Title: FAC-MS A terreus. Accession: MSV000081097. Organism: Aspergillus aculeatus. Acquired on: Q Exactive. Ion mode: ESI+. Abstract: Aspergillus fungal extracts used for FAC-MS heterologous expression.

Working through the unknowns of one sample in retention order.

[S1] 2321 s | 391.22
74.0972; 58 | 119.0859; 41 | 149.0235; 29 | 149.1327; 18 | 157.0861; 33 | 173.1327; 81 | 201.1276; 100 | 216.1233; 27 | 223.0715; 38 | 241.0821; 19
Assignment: By mass alone: 173.1327 C13H17+, 119.0859 C9H11+, 74.0972 C4H12N+.

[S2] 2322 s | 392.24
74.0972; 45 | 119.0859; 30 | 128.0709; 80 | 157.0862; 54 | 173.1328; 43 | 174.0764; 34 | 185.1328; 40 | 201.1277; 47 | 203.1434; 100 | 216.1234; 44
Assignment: By mass alone: 173.1328 C13H17+, 128.0709 C6H10NO2+, 119.0859 C9H11+, 74.0972 C4H12N+.

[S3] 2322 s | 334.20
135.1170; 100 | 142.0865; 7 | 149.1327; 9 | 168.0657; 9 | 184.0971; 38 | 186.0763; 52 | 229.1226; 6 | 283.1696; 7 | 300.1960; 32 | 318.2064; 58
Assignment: Not annotated.
